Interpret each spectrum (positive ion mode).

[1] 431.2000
98.9835 100
119.0846 24 C9H11+
120.0879 6
133.0638 27 C9H9O+
133.1001 11 C10H13+
134.0674 13
134.1035 8
135.0792 13 C9H11O+
158.9630 12
208.9516 8
249.1434 7 C13H22NaO3+ (loss of C9H10O4)
263.1609 10
287.1173 10
319.2213 39
349.2318 8
357.1952 31
413.0725 9
What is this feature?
Best ion formula, uncertain: C22H32NaO7+. A better scan would help confirm this. (p = 0.77). It comes off at 695 s.

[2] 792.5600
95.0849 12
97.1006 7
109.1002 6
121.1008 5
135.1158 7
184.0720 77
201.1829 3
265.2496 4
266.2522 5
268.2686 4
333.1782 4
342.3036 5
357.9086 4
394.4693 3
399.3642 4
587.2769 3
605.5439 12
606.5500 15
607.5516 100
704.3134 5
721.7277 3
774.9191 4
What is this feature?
Small ions: 135.1158 C10H15+, 109.1002 C8H13+, 97.1006 C7H13+, 95.0849 C7H11+. It comes off at 696 s.

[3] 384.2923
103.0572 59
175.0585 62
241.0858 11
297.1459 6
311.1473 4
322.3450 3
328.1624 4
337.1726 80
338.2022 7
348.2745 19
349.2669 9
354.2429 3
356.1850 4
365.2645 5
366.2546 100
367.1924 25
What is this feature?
Composition C18H42NO7+; not identified further. A better scan would help confirm this. Some main peaks are unassigned, so the spectrum may be mixed. It comes off at 699 s.

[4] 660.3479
101.0589 10 C5H9O2+
135.0794 100 C9H11O+
173.0946 45 C12H13O+
191.1052 73 C12H15O2+
209.1156 89 C12H17O3+
325.1768 34 C21H25O3+
475.2436 30 C30H35O5+ (loss of C9H15NO3)
493.2544 31 C30H37O6+ (loss of C9H13NO2)
What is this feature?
[M+NH4]+ of C39H46O8, probably CC(C)(c1ccc(OCC(O)CO)cc1)c1ccc(OCC(O)COc2ccc(C(C)(C)c3ccc(OCC4CO4)cc3)cc2)cc1. Class: Benzene and substituted derivatives. (p = 0.77). It comes off at 700 s.
Ranked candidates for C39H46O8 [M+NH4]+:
  CC(C)(c1ccc(OCC(O)CO)cc1)c1ccc(OCC(O)COc2ccc(C(C)(C)c3ccc(OCC4CO4)cc3)cc2)cc1: 77%
  not listed: 23%

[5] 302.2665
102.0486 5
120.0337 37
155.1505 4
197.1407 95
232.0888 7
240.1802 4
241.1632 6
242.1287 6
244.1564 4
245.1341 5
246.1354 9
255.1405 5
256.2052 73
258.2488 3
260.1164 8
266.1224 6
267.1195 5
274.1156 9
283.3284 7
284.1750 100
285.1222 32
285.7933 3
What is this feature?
Best ion formula, uncertain: C17H36NO3+. Some main peaks are unassigned, so the spectrum may be mixed. It comes off at 704 s.

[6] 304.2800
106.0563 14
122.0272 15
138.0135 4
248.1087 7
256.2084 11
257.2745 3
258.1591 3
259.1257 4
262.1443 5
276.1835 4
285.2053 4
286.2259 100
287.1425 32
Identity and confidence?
Best ion formula, uncertain: C17H38NO3+. A better scan would help confirm this. Some main peaks are unassigned, so the spectrum may be mixed. It comes off at 707 s.

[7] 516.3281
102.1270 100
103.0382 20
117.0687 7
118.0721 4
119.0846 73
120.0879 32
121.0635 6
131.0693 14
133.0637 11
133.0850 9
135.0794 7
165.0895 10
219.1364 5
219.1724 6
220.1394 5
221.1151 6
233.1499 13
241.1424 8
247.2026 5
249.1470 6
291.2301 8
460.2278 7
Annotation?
Small ions: 119.0846 C9H11+, 117.0687 C9H9+, 103.0382 C4H7O3+, 102.1270 C6H16N+. It comes off at 714 s.

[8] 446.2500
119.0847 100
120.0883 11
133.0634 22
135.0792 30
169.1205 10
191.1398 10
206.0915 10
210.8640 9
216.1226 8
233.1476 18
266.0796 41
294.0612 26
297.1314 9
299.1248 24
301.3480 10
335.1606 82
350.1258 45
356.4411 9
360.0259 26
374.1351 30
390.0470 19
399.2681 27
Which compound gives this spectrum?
Best ion formula, uncertain: C25H36NO6+. A better scan would help confirm this. It comes off at 717 s.

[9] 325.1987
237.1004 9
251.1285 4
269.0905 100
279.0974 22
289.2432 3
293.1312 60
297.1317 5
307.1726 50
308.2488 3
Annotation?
Best ion formula, uncertain: C18H29O5+. Another ion of the same compound would help confirm this. Some main peaks are unassigned, so the spectrum may be mixed. It comes off at 720 s.

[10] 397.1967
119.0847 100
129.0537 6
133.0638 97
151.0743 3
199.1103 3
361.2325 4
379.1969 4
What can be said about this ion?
Small ions: 119.0847 C9H11+. Ranked ion formulas (unconfirmed): C24H29O5+ (score 0.27, explains 81%). It comes off at 721 s.

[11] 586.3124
133.0639 4 C9H9O+
135.0795 100 C9H11O+
173.0949 8 C12H13O+
191.1054 28 C12H15O2+
285.1465 30 C18H21O3+
325.1776 35 C21H25O3+
419.2185 10 C27H31O4+ (loss of C9H13NO2)
475.2447 6 C30H35O5+ (loss of C6H9NO)
569.2859 34 C36H41O6+ (loss of NH3)
What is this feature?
Tentatively CC(C)(c1ccc(O)cc1)c1ccc(OCC(O)COc2ccc(C(C)(C)c3ccc(OCC4CO4)cc3)cc2)cc1 or a related isomer (C36H40O6, [M+NH4]+). Class: Benzene and substituted derivatives. (p = 0.50). It comes off at 760 s.
Ranked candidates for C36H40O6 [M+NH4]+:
  CC(C)(c1ccc(O)cc1)c1ccc(OCC(O)COc2ccc(C(C)(C)c3ccc(OCC4CO4)cc3)cc2)cc1: 22%
  CC1(C)c2ccc(cc2)OCC(O)COc2ccc(cc2)C(C)(C)c2ccc(cc2)OCC(O)COc2ccc1cc2: 22%
  not listed: 56%

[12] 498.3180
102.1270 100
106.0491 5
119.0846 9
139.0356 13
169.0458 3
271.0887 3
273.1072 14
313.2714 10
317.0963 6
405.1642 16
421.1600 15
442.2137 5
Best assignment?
Small ions: 119.0846 C9H11+, 102.1270 C6H16N+. It comes off at 761 s.

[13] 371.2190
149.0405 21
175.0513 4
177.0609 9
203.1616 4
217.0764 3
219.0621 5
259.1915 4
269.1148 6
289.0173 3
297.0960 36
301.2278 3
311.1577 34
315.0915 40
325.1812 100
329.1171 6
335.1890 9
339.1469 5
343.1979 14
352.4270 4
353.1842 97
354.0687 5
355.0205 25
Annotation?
Best ion formula, uncertain: C23H31O4+. A better scan would help confirm this. Some main peaks are unassigned, so the spectrum may be mixed. It comes off at 762 s.

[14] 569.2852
107.0484 6 C7H7O+
133.0640 7 C9H9O+
135.0795 100 C9H11O+
161.0949 3
173.0948 12 C12H13O+
191.1053 4
285.1465 20 C18H21O3+
325.1775 18 C21H25O3+
Best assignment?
Tentatively CC(C)(c1ccc(O)cc1)c1ccc(OCC(O)COc2ccc(C(C)(C)c3ccc(OCC4CO4)cc3)cc2)cc1 or a related isomer (C36H40O6, [M+H]+). Class: Benzene and substituted derivatives. (p = 0.51). It comes off at 763 s.
Ranked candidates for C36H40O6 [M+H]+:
  CC1(C)c2ccc(cc2)OCC(O)COc2ccc(cc2)C(C)(C)c2ccc(cc2)OCC(O)COc2ccc1cc2: 30%
  CC(C)(c1ccc(O)cc1)c1ccc(OCC(O)COc2ccc(C(C)(C)c3ccc(OCC4CO4)cc3)cc2)cc1: 25%
  not listed: 45%

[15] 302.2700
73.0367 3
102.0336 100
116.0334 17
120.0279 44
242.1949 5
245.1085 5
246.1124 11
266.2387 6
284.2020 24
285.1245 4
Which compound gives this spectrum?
Small ions: 102.0336 C7H4N+. It comes off at 776 s.

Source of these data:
Sample origin: Homo sapiens
MS platform: LTQ Orbitrap Velos
Preparation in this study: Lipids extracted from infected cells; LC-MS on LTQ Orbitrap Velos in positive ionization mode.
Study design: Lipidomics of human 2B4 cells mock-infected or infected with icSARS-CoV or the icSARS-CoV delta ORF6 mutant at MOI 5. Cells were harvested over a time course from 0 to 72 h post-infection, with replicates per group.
Treatment: mock infection
Method: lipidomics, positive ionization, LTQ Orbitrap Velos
Strain: 2B4
Material: cells
Dose: MOI 5
Time: 72 h post-infection
Title: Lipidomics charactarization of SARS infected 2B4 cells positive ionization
